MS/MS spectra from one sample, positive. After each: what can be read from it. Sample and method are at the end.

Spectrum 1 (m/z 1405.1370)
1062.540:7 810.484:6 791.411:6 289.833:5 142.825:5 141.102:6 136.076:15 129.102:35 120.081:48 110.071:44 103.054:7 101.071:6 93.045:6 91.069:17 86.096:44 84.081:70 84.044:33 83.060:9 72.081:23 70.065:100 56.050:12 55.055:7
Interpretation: Small ions: 141.102 C7H13N2O+, 136.076 C8H10NO+, 129.102 C6H13N2O+, 120.081 C8H10N+, 110.071 C5H8N3+, 103.054 C8H7+, 101.071 C4H9N2O+, 93.045 C5H5N2+, 86.096 C5H12N+, 84.081 C5H10N+, 84.044 C4H6NO+, 83.060 C4H7N2+, 72.081 C4H10N+, 70.065 C4H8N+, 56.050 C3H6N+, 55.055 C4H7+. Elutes at 5.4 min.

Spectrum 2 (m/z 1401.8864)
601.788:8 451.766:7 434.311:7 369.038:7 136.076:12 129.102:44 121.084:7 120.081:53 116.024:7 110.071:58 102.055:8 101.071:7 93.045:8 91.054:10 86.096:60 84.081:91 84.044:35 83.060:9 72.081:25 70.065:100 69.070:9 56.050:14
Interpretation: Small ions: 136.076 C8H10NO+, 129.102 C6H13N2O+, 120.081 C8H10N+, 110.071 C5H8N3+, 102.055 C4H8NO2+, 101.071 C4H9N2O+, 93.045 C5H5N2+, 91.054 C7H7+, 86.096 C5H12N+, 84.081 C5H10N+, 84.044 C4H6NO+, 83.060 C4H7N2+, 72.081 C4H10N+, 70.065 C4H8N+, 69.070 C5H9+, 56.050 C3H6N+. Elutes at 5.3 min.

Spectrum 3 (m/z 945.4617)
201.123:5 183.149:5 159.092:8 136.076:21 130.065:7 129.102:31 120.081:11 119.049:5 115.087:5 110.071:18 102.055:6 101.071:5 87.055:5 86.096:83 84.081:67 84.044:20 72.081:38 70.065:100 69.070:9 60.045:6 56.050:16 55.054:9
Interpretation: Small ions: 159.092 C10H11N2+, 136.076 C8H10NO+, 130.065 C9H8N+, 129.102 C6H13N2O+, 120.081 C8H10N+, 110.071 C5H8N3+, 102.055 C4H8NO2+, 101.071 C4H9N2O+, 86.096 C5H12N+, 84.081 C5H10N+, 84.044 C4H6NO+, 72.081 C4H10N+, 70.065 C4H8N+, 69.070 C5H9+, 60.045 C2H6NO+, 56.050 C3H6N+, 55.054 C4H7+. Elutes at 5.5 min.

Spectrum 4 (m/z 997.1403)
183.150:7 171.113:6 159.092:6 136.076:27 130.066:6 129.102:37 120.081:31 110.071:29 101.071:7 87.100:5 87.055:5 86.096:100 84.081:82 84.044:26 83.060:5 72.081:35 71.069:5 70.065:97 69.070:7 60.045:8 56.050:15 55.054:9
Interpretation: Small ions: 159.092 C10H11N2+, 136.076 C8H10NO+, 130.066 C9H8N+, 129.102 C6H13N2O+, 120.081 C8H10N+, 110.071 C5H8N3+, 101.071 C4H9N2O+, 87.055 C3H7N2O+, 86.096 C5H12N+, 84.081 C5H10N+, 84.044 C4H6NO+, 83.060 C4H7N2+, 72.081 C4H10N+, 70.065 C4H8N+, 69.070 C5H9+, 60.045 C2H6NO+, 56.050 C3H6N+, 55.054 C4H7+. Elutes at 5.5 min.

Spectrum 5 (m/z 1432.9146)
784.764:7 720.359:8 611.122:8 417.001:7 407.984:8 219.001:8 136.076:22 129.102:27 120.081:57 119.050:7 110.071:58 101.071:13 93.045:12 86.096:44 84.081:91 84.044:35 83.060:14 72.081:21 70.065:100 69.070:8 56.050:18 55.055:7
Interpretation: Small ions: 136.076 C8H10NO+, 129.102 C6H13N2O+, 120.081 C8H10N+, 110.071 C5H8N3+, 101.071 C4H9N2O+, 93.045 C5H5N2+, 86.096 C5H12N+, 84.081 C5H10N+, 84.044 C4H6NO+, 83.060 C4H7N2+, 72.081 C4H10N+, 70.065 C4H8N+, 69.070 C5H9+, 56.050 C3H6N+, 55.055 C4H7+. Elutes at 5.4 min.

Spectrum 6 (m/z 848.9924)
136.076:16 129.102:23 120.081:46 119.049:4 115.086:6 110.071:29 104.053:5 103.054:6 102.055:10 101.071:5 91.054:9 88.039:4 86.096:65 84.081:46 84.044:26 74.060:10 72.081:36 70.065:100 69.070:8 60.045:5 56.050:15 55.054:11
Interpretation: Small ions: 136.076 C8H10NO+, 129.102 C6H13N2O+, 120.081 C8H10N+, 115.086 C5H11N2O+, 110.071 C5H8N3+, 103.054 C8H7+, 102.055 C4H8NO2+, 101.071 C4H9N2O+, 91.054 C7H7+, 86.096 C5H12N+, 84.081 C5H10N+, 84.044 C4H6NO+, 74.060 C3H8NO+, 72.081 C4H10N+, 70.065 C4H8N+, 69.070 C5H9+, 56.050 C3H6N+, 55.054 C4H7+. Elutes at 5.3 min.

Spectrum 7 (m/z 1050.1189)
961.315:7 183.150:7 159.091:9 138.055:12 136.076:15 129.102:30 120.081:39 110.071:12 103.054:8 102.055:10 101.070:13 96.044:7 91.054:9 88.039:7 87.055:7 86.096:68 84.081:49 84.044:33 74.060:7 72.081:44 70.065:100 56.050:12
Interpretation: Small ions: 159.091 C10H11N2+, 138.055 C7H8NO2+, 136.076 C8H10NO+, 129.102 C6H13N2O+, 120.081 C8H10N+, 110.071 C5H8N3+, 103.054 C8H7+, 102.055 C4H8NO2+, 101.070 C4H9N2O+, 91.054 C7H7+, 88.039 C3H6NO2+, 87.055 C3H7N2O+, 86.096 C5H12N+, 84.081 C5H10N+, 84.044 C4H6NO+, 74.060 C3H8NO+, 72.081 C4H10N+, 70.065 C4H8N+, 56.050 C3H6N+. Elutes at 5.4 min.

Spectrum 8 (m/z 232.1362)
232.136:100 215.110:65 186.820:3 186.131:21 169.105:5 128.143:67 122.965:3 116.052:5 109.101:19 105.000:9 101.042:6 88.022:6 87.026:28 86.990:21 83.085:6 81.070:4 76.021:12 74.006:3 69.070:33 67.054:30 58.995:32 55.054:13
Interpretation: [M+H]+ of C11H21NO2S, probably 2-heptyl-1,3-thiazolidine-4-carboxylic acid, CCCCCCCC1NC(C(=O)O)CS1. Likely class: Carboxylic acids and derivatives. Elutes at 5.3 min.
Possible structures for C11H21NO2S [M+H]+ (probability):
  2-heptyl-1,3-thiazolidine-4-carboxylic acid, CCCCCCCC1NC(C(=O)O)CS1, p=0.71
  2-heptan-3-yl-1,3-thiazolidine-4-carboxylic acid, CCCCC(CC)C1NC(C(=O)O)CS1, p=0.03
  something else, p=0.26
Peaks:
  m/z 232.136 C11H22NO2S+ precursor
  m/z 215.110 C11H19O2S+ (NH3 lost)
  m/z 186.131 C10H20NS+ (CH2O2 lost)
  m/z 169.105 C10H17S+ (CH5NO2 lost)
  m/z 128.143 C8H18N+ (C3H4O2S lost)
  m/z 116.052 C5H10NS+ (C6H12O2 lost)
  m/z 109.101 C8H13+ (C3H9NO2S lost)
  m/z 105.000 C3H5O2S+ (C8H17N lost)
  m/z 101.042 C5H9S+ (C6H13NO2 lost)
  m/z 88.022 C3H6NS+ (C8H16O2 lost)
  m/z 87.026 C4H7S+ (C7H15NO2 lost)
  m/z 86.990 C3H3OS+ (C8H19NO lost)
  m/z 83.085 C6H11+ (C5H11NO2S lost)
  m/z 81.070 C6H9+ (C5H13NO2S lost)
  m/z 76.021 C2H6NS+ (C9H16O2 lost)
  m/z 74.006 C2H4NS+ (C9H18O2 lost)
  m/z 69.070 C5H9+ (C6H13NO2S lost)
  m/z 67.054 C5H7+ (C6H15NO2S lost)
  m/z 58.995 C2H3S+ (C9H19NO2 lost)
  m/z 55.054 C4H7+ (C7H15NO2S lost)

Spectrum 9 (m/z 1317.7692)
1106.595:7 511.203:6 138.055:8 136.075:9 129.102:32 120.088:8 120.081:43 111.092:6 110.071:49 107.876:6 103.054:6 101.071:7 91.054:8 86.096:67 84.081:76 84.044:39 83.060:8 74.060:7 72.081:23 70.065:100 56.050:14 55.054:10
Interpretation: Small ions: 138.055 C7H8NO2+, 136.075 C8H10NO+, 129.102 C6H13N2O+, 120.081 C8H10N+, 111.092 C6H11N2+, 110.071 C5H8N3+, 103.054 C8H7+, 101.071 C4H9N2O+, 91.054 C7H7+, 86.096 C5H12N+, 84.081 C5H10N+, 84.044 C4H6NO+, 83.060 C4H7N2+, 74.060 C3H8NO+, 72.081 C4H10N+, 70.065 C4H8N+, 56.050 C3H6N+, 55.054 C4H7+. Elutes at 5.3 min.

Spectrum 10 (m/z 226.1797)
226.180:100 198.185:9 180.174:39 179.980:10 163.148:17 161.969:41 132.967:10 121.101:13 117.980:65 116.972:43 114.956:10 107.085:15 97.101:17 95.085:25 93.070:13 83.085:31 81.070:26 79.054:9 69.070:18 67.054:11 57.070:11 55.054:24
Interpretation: Tentative composition C13H24NO2+. Elutes at 5.5 min.
Possible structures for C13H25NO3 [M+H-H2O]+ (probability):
  13-amino-13-oxotridecanoic acid, NC(=O)CCCCCCCCCCCC(=O)O (in silico), p=0.11
  something else, p=0.89
Peaks:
  m/z 226.180 C13H24NO2+ precursor
  m/z 198.185 C12H24NO+ (CO lost)
  m/z 180.174 C12H22N+ (CH2O2 lost)
  m/z 163.148 C12H19+ (CH5NO2 lost)
  m/z 121.101 C9H13+ (C4H11NO2 lost)
  m/z 107.085 C8H11+ (C5H13NO2 lost)
  m/z 97.101 C7H13+ (C6H11NO2 lost)
  m/z 95.085 C7H11+ (C6H13NO2 lost)
  m/z 93.070 C7H9+ (C6H15NO2 lost)
  m/z 83.085 C6H11+ (C7H13NO2 lost)
  m/z 81.070 C6H9+ (C7H15NO2 lost)
  m/z 79.054 C6H7+ (C7H17NO2 lost)
  m/z 69.070 C5H9+ (C8H15NO2 lost)
  m/z 67.054 C5H7+ (C8H17NO2 lost)
  m/z 57.070 C4H9+ (C9H15NO2 lost)
  m/z 55.054 C4H7+ (C9H17NO2 lost)

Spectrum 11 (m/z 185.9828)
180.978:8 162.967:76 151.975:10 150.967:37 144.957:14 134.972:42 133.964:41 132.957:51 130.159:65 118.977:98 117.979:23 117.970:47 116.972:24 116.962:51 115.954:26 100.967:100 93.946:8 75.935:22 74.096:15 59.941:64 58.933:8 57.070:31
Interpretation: Reads as inorganic or metal-containing ion. Elutes at 5.4 min.

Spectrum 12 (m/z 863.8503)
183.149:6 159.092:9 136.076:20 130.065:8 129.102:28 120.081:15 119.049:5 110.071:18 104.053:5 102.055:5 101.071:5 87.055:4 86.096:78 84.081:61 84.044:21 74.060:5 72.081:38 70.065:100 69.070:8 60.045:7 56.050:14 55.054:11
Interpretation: Small ions: 159.092 C10H11N2+, 136.076 C8H10NO+, 130.065 C9H8N+, 129.102 C6H13N2O+, 120.081 C8H10N+, 110.071 C5H8N3+, 86.096 C5H12N+, 84.081 C5H10N+, 84.044 C4H6NO+, 72.081 C4H10N+, 70.065 C4H8N+, 69.070 C5H9+, 60.045 C2H6NO+, 56.050 C3H6N+, 55.054 C4H7+. Elutes at 5.5 min.

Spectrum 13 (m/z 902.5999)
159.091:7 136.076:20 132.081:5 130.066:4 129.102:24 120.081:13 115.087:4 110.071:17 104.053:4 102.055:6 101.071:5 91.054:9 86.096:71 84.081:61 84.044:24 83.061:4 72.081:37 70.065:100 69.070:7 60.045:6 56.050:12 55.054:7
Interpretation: Small ions: 159.091 C10H11N2+, 136.076 C8H10NO+, 129.102 C6H13N2O+, 120.081 C8H10N+, 110.071 C5H8N3+, 102.055 C4H8NO2+, 91.054 C7H7+, 86.096 C5H12N+, 84.081 C5H10N+, 84.044 C4H6NO+, 72.081 C4H10N+, 70.065 C4H8N+, 69.070 C5H9+, 60.045 C2H6NO+, 56.050 C3H6N+, 55.054 C4H7+. Elutes at 5.5 min.

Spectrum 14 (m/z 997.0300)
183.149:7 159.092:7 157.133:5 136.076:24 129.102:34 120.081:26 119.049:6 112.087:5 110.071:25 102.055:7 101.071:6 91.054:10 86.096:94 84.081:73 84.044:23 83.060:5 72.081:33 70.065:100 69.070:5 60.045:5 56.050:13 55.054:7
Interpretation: Small ions: 159.092 C10H11N2+, 136.076 C8H10NO+, 129.102 C6H13N2O+, 120.081 C8H10N+, 110.071 C5H8N3+, 102.055 C4H8NO2+, 101.071 C4H9N2O+, 91.054 C7H7+, 86.096 C5H12N+, 84.081 C5H10N+, 84.044 C4H6NO+, 72.081 C4H10N+, 70.065 C4H8N+, 60.045 C2H6NO+, 56.050 C3H6N+, 55.054 C4H7+. Elutes at 5.5 min.

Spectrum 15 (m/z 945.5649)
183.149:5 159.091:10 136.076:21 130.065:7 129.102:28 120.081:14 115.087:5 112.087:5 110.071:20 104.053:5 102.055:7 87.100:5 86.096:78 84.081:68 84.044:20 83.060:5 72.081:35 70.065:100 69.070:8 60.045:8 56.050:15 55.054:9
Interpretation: Small ions: 159.091 C10H11N2+, 136.076 C8H10NO+, 130.065 C9H8N+, 129.102 C6H13N2O+, 120.081 C8H10N+, 115.087 C5H11N2O+, 110.071 C5H8N3+, 102.055 C4H8NO2+, 86.096 C5H12N+, 84.081 C5H10N+, 84.044 C4H6NO+, 72.081 C4H10N+, 70.065 C4H8N+, 69.070 C5H9+, 60.045 C2H6NO+, 56.050 C3H6N+, 55.054 C4H7+. Elutes at 5.5 min.

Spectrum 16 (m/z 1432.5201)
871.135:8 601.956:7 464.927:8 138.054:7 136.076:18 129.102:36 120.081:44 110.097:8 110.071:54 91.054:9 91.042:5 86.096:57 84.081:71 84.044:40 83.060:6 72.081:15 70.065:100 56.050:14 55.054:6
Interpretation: Small ions: 136.076 C8H10NO+, 129.102 C6H13N2O+, 120.081 C8H10N+, 110.071 C5H8N3+, 91.054 C7H7+, 86.096 C5H12N+, 84.081 C5H10N+, 84.044 C4H6NO+, 83.060 C4H7N2+, 72.081 C4H10N+, 70.065 C4H8N+, 56.050 C3H6N+, 55.054 C4H7+. Elutes at 5.4 min.

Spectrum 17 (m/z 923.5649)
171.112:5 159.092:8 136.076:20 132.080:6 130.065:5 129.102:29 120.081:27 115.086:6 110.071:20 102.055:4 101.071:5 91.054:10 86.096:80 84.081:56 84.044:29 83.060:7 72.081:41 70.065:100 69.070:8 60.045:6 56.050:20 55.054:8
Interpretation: Small ions: 159.092 C10H11N2+, 136.076 C8H10NO+, 132.080 C9H10N+, 130.065 C9H8N+, 129.102 C6H13N2O+, 120.081 C8H10N+, 115.086 C5H11N2O+, 110.071 C5H8N3+, 101.071 C4H9N2O+, 91.054 C7H7+, 86.096 C5H12N+, 84.081 C5H10N+, 84.044 C4H6NO+, 83.060 C4H7N2+, 72.081 C4H10N+, 70.065 C4H8N+, 69.070 C5H9+, 60.045 C2H6NO+, 56.050 C3H6N+, 55.054 C4H7+. Elutes at 5.4 min.

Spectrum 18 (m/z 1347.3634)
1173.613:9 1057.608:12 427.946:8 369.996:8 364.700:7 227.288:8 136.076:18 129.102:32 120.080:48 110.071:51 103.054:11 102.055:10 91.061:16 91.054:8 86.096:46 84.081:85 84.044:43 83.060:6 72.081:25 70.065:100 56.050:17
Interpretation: Small ions: 136.076 C8H10NO+, 129.102 C6H13N2O+, 120.080 C8H10N+, 110.071 C5H8N3+, 103.054 C8H7+, 102.055 C4H8NO2+, 91.054 C7H7+, 86.096 C5H12N+, 84.081 C5H10N+, 84.044 C4H6NO+, 83.060 C4H7N2+, 72.081 C4H10N+, 70.065 C4H8N+, 56.050 C3H6N+. Elutes at 5.5 min.

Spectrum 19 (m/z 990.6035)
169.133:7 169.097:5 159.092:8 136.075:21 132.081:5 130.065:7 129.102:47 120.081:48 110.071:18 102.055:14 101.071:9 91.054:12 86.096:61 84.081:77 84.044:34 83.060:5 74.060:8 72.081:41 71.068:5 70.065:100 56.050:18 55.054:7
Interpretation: Small ions: 169.133 C9H17N2O+, 169.097 C8H13N2O2+, 159.092 C10H11N2+, 136.075 C8H10NO+, 132.081 C9H10N+, 130.065 C9H8N+, 129.102 C6H13N2O+, 120.081 C8H10N+, 110.071 C5H8N3+, 102.055 C4H8NO2+, 101.071 C4H9N2O+, 91.054 C7H7+, 86.096 C5H12N+, 84.081 C5H10N+, 84.044 C4H6NO+, 83.060 C4H7N2+, 74.060 C3H8NO+, 72.081 C4H10N+, 70.065 C4H8N+, 56.050 C3H6N+, 55.054 C4H7+. Elutes at 5.4 min.

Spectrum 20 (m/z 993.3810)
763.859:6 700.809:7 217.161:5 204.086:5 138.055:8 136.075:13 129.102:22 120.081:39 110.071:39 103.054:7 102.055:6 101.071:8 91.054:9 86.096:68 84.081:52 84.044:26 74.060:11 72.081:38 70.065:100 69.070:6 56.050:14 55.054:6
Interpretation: Small ions: 138.055 C7H8NO2+, 136.075 C8H10NO+, 129.102 C6H13N2O+, 120.081 C8H10N+, 110.071 C5H8N3+, 103.054 C8H7+, 102.055 C4H8NO2+, 101.071 C4H9N2O+, 91.054 C7H7+, 86.096 C5H12N+, 84.081 C5H10N+, 84.044 C4H6NO+, 74.060 C3H8NO+, 72.081 C4H10N+, 70.065 C4H8N+, 69.070 C5H9+, 56.050 C3H6N+, 55.054 C4H7+. Elutes at 5.3 min.

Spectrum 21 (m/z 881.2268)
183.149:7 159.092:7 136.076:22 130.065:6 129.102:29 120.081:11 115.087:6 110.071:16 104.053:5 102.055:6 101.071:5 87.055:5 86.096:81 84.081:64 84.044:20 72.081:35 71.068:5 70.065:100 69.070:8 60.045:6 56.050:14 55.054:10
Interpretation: Small ions: 159.092 C10H11N2+, 136.076 C8H10NO+, 130.065 C9H8N+, 129.102 C6H13N2O+, 120.081 C8H10N+, 115.087 C5H11N2O+, 110.071 C5H8N3+, 102.055 C4H8NO2+, 87.055 C3H7N2O+, 86.096 C5H12N+, 84.081 C5H10N+, 84.044 C4H6NO+, 72.081 C4H10N+, 70.065 C4H8N+, 69.070 C5H9+, 60.045 C2H6NO+, 56.050 C3H6N+, 55.054 C4H7+. Elutes at 5.5 min.

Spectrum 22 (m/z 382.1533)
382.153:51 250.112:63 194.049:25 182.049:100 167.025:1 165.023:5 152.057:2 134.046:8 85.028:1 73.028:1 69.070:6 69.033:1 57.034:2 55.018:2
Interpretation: [M+H]+ of C16H23N5O4S, probably CSc1nc(NCC=C(C)C)c2ncn(C3OC(CO)C(O)C3O)c2n1. Likely class: Purine nucleosides. Elutes at 5.5 min.
Possible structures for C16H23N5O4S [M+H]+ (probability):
  CSc1nc(NCC=C(C)C)c2ncn(C3OC(CO)C(O)C3O)c2n1, p=0.78
  something else, p=0.22
Peaks:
  m/z 382.153 C16H24N5O4S+ precursor
  m/z 250.112 C11H16N5S+ (*n1cnc2c(NCC=C(C)C)nc(SC)nc21)
  m/z 194.049 C7H8N5S+ (C9H16O4 lost)
  m/z 182.049 C6H8N5S+
  m/z 165.023 C6H5N4S+
  m/z 134.046 C5H4N5+
  m/z 69.070 C5H9+ (*CC=C(C)C)

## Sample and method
Source: Mus musculus
Acquired on: Q Exactive
Preparation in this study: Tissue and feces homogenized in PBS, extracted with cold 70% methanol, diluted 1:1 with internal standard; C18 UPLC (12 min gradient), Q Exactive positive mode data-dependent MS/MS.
Genotype: Baat knockout
Material: kidney
Extract: 70% methanol
Dataset: BAAT knockout mouse metabolome
Accession: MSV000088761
